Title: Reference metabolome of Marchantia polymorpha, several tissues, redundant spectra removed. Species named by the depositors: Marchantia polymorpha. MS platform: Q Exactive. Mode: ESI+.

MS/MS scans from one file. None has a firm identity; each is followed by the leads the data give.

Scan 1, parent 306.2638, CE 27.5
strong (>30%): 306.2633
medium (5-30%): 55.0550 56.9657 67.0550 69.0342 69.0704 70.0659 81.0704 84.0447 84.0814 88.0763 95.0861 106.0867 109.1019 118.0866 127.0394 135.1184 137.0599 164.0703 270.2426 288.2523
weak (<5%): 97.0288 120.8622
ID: Tentative composition C16H36NO4+. Estimated probability 0.51.
Annotated peaks: 306.2633 C16H36NO4+ precursor | 270.2426 C16H32NO2+ loss of 2 H2O | 118.0866 C5H12NO2+ | 109.1019 C8H13+ | 106.0867 C4H12NO2+ | 97.0288 C5H5O2+ | 95.0861 C7H11+ | 88.0763 C4H10NO+ | 84.0814 C5H10N+ | 84.0447 C4H6NO+ | 81.0704 C6H9+ | 70.0659 C4H8N+ | 69.0704 C5H9+ | 69.0342 C4H5O+ | 67.0550 C5H7+ | 55.0550 C4H7+

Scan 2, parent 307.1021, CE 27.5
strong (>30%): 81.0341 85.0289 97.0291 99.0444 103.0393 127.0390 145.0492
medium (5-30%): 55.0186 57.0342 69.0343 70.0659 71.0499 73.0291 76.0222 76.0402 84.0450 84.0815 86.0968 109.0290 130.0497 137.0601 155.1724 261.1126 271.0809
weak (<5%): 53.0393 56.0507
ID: Neutral losses: C6H10O5 to 145.0492, C6H12O6 to 127.0390. Small ions: 137.0601 C8H9O2+, 127.0390 C6H7O3+, 109.0290 C6H5O2+, 103.0393 C4H7O3+, 99.0444 C5H7O2+, 97.0291 C5H5O2+, 86.0968 C5H12N+, 85.0289 C4H5O2+, 84.0450 C4H6NO+, 81.0341 C5H5O+, 73.0291 C3H5O2+. Often a marker: 84.0450 (glutamate or glutamine fragment); isomers are possible. No formula scored well. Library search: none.

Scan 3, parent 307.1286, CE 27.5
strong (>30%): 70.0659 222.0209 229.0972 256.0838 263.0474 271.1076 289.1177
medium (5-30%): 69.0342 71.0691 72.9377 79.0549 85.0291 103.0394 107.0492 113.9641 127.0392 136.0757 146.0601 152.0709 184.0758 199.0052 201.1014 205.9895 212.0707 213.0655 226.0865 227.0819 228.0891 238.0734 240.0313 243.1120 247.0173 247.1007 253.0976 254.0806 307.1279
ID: C15H19N2O5+; most likely C15H18N2O5 as [M+H]+. No structure assigned.

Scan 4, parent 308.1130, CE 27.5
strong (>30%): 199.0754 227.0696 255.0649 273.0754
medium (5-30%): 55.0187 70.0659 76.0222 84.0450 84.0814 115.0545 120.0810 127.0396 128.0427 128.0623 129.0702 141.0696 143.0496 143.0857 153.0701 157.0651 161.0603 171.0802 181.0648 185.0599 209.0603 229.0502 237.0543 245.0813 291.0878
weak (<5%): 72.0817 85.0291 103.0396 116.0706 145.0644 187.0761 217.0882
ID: Composition C15H18NO6+; not identified further. Estimated probability 1.00.
Annotated peaks: 291.0878 C15H15O6+ loss of NH3 | 245.0813 C14H13O4+ loss of CH5NO2 | 237.0543 C15H9O3+ loss of H9NO3 | 229.0502 C13H9O4+ loss of C2H9NO2 | 209.0603 C14H9O2+ loss of CH9NO4 | 199.0754 C13H11O2+ | 187.0761 C12H11O2+ | 185.0599 C12H9O2+ | 181.0648 C13H9O+ | 171.0802 C12H11O+ | 161.0603 C10H9O2+ | 157.0651 C11H9O+ | 153.0701 C12H9+ | 143.0857 C11H11+ | 143.0496 C10H7O+ | 141.0696 C11H9+ | 129.0702 C10H9+ | 127.0396 C6H7O3+ | 115.0545 C9H7+ | 103.0396 C4H7O3+ | 85.0291 C4H5O2+ | 55.0187 C3H3O+

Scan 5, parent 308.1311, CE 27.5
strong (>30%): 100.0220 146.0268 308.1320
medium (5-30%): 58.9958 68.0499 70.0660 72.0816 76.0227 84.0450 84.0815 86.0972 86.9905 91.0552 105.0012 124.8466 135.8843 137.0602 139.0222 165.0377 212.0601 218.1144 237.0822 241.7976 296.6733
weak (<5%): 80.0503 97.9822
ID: Small ions: 137.0602 C8H9O2+, 86.0972 C5H12N+, 84.0815 C5H10N+, 84.0450 C4H6NO+, 68.0499 C4H6N+. Often a marker: 86.0972 (leucine or isoleucine immonium), 84.0450 (glutamate or glutamine fragment); isomers are possible. No formula scored well. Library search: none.

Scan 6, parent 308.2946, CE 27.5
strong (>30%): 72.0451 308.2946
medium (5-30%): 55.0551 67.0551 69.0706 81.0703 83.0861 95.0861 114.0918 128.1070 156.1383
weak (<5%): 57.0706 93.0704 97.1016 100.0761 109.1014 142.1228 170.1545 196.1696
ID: A weak lead: FA 18:2 amide of dimethylamine, C20H37NO, [M+H]+. Estimated probability 0.64.
Annotated peaks: 308.2946 C20H38NO+ precursor | 156.1383 C9H18NO+ | 128.1070 C7H14NO+ | 114.0918 C6H12NO+ | 100.0761 C5H10NO+ | 95.0861 C7H11+ | 83.0861 C6H11+ | 81.0703 C6H9+ | 72.0451 C3H6NO+ | 69.0706 C5H9+ | 67.0551 C5H7+ | 55.0551 C4H7+

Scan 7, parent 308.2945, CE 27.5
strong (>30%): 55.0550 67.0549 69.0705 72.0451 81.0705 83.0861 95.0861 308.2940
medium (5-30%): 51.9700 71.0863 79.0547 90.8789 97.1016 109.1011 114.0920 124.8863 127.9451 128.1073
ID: A weak lead: FA 18:2 amide of dimethylamine, C20H37NO, [M+H]+. Estimated probability 0.61.
Annotated peaks: 308.2940 C20H38NO+ precursor | 128.1073 C7H14NO+ | 114.0920 C6H12NO+ | 109.1011 C8H13+ | 97.1016 C7H13+ | 95.0861 C7H11+ | 83.0861 C6H11+ | 81.0705 C6H9+ | 79.0547 C6H7+ | 72.0451 C3H6NO+ | 71.0863 C5H11+ | 69.0705 C5H9+ | 67.0549 C5H7+ | 55.0550 C4H7+

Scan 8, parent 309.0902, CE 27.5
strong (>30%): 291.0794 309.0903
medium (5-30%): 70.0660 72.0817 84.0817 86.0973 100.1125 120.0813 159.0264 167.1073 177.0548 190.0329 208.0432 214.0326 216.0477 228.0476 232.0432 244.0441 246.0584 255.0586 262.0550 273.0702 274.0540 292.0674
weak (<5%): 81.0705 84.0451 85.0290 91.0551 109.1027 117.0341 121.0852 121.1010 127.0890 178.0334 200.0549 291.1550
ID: Tentative composition C14H17N2O4S+. Estimated probability 0.87.
Annotated peaks: 309.0903 C14H17N2O4S+ precursor | 274.0540 C14H12NO3S+ loss of H2O + NH3 | 273.0702 C14H13N2O2S+ loss of 2 H2O | 255.0586 C14H11N2OS+ loss of 3 H2O | 246.0584 C13H12NO2S+ loss of CH5NO2 | 244.0441 C13H10NO2S+ loss of CH7NO2 | 232.0432 C12H10NO2S+ loss of C2H7NO2 | 228.0476 C13H10NOS+ loss of CH7NO3 | 216.0477 C12H10NOS+ loss of C2H7NO3 | 214.0326 C12H8NOS+ loss of C2H9NO3 | 208.0432 C10H10NO2S+ | 190.0329 C10H8NOS+ | 178.0334 C9H8NOS+ | 177.0548 C10H9O3+ | 167.1073 C10H15O2+ | 159.0264 C10H7S+ | 121.1010 C9H13+ | 120.0813 C8H10N+ | 117.0341 C8H5O+ | 91.0551 C7H7+ | 86.0973 C5H12N+ | 85.0290 C4H5O2+ | 84.0817 C5H10N+ | 84.0451 C4H6NO+ | 81.0705 C6H9+ | 72.0817 C4H10N+ | 70.0660 C4H8N+

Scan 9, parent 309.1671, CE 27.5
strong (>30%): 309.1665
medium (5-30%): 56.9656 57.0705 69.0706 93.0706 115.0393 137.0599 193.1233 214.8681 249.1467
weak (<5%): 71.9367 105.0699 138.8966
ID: Tentative composition C15H26NaO5+. Estimated probability 0.61.
Annotated peaks: 309.1665 C15H26NaO5+ precursor | 249.1467 C13H22NaO3+ loss of C2H4O2 | 193.1233 C12H17O2+ | 137.0599 C8H9O2+ | 115.0393 C5H7O3+ | 105.0699 C8H9+ | 93.0706 C7H9+ | 69.0706 C5H9+ | 57.0705 C4H9+

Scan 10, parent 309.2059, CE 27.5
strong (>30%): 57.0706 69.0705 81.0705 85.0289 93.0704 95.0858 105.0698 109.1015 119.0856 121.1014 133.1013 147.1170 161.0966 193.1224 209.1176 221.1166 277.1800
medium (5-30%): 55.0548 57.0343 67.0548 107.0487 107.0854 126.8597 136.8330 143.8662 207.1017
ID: C18H29O4+; most likely C18H28O4 as [M+H]+. No structure assigned. Estimated probability 0.84.
Candidates for C18H28O4 [M+H]+, with the chance of each: COC(=O)C1(C)CC(CC=C(C)C)C(C)(C)C(C(C)=O)C1=O (0.08) | COC(=O)C(C(=O)OC)=C(C)CCC=C(C)CCC=C(C)C (0.06) | none of these (0.86)
Annotated peaks: 277.1800 C17H25O3+ loss of CH4O | 209.1176 C12H17O3+ | 207.1017 C12H15O3+ | 193.1224 C12H17O2+ | 161.0966 C11H13O+ | 147.1170 C11H15+ | 133.1013 C10H13+ | 121.1014 C9H13+ | 119.0856 C9H11+ | 109.1015 C8H13+ | 107.0854 C8H11+ | 107.0487 C7H7O+ | 105.0698 C8H9+ | 95.0858 C7H11+ | 93.0704 C7H9+ | 85.0289 C4H5O2+ | 81.0705 C6H9+ | 69.0705 C5H9+ | 67.0548 C5H7+ | 57.0706 C4H9+ | 57.0343 C3H5O+ | 55.0548 C4H7+

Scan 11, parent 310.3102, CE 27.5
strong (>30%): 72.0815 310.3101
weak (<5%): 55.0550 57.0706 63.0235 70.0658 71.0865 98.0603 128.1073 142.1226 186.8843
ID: [M+H]+ of C20H39NO; probably 1-Hexadecanoylpyrrolidine, CCCCCCCCCCCCCCCC(=O)N1CCCC1 or a near isomer. Likely class: Pyrrolidines. Estimated probability 0.74.
Candidates for C20H39NO [M+H]+, with the chance of each: 1-Hexadecanoylpyrrolidine, CCCCCCCCCCCCCCCC(=O)N1CCCC1 (0.74) | none of these (0.26)
Annotated peaks: 310.3101 C20H40NO+ precursor | 142.1226 C8H16NO+ | 128.1073 C7H14NO+ | 72.0815 C4H10N+ | 70.0658 C4H8N+ | 57.0706 C4H9+ | 55.0550 C4H7+

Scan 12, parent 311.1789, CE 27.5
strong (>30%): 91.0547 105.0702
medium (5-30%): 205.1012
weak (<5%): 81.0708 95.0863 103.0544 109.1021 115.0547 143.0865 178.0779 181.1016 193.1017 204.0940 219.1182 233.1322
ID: Formula candidates: C24H23+, score 0.78; C16H27N2O2S+, score 0.22. Under C24H23+: fragment formulas: 233.1322 C18H17+, 205.1012 C16H13+, 193.1017 C15H13+, 105.0702 C8H9+, 103.0544 C8H7+, 91.0547 C7H7+. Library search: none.

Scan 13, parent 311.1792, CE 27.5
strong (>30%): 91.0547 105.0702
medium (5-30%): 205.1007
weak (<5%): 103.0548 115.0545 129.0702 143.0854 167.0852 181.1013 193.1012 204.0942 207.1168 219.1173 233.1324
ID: Formula candidates: C24H23+, score 0.85. Under C24H23+: assigned ions: 233.1324 C18H17+, 193.1012 C15H13+, 105.0702 C8H9+, 91.0547 C7H7+. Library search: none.

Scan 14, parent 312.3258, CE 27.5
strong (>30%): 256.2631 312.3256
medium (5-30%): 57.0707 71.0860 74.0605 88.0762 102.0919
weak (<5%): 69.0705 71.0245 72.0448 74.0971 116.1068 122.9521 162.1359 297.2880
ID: Composition C20H42NO+; not identified further. Likely class: Fatty Acyls. Estimated probability 1.00.
Annotated peaks: 312.3256 C20H42NO+ precursor | 116.1068 C6H14NO+ | 102.0919 C5H12NO+ | 88.0762 C4H10NO+ | 74.0971 C4H12N+ | 74.0605 C3H8NO+ | 72.0448 C3H6NO+ | 71.0860 C5H11+ | 69.0705 C5H9+ | 57.0707 C4H9+

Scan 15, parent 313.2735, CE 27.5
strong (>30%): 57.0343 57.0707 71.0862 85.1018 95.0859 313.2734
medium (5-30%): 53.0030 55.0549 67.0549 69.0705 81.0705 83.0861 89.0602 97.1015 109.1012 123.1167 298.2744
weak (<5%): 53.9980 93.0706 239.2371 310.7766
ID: Likely the lipid MG 16:0 (C19H38O4, [M+H-H2O]+). Estimated probability 0.84.
Annotated peaks: 313.2734 C19H37O3+ precursor | 123.1167 C9H15+ | 109.1012 C8H13+ | 97.1015 C7H13+ | 95.0859 C7H11+ | 85.1018 C6H13+ | 83.0861 C6H11+ | 81.0705 C6H9+ | 71.0862 C5H11+ | 69.0705 C5H9+ | 67.0549 C5H7+ | 57.0707 C4H9+ | 57.0343 C3H5O+ | 55.0549 C4H7+ | 53.0030 C3HO+

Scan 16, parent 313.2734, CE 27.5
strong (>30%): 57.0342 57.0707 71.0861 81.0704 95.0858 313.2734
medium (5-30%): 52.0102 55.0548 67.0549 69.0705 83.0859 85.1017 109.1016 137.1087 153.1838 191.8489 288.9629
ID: Likely the lipid MG 16:0 (C19H38O4, [M+H-H2O]+). Estimated probability 0.82.
Annotated peaks: 313.2734 C19H37O3+ precursor | 109.1016 C8H13+ | 95.0858 C7H11+ | 85.1017 C6H13+ | 83.0859 C6H11+ | 81.0704 C6H9+ | 71.0861 C5H11+ | 69.0705 C5H9+ | 67.0549 C5H7+ | 57.0707 C4H9+ | 57.0342 C3H5O+ | 55.0548 C4H7+
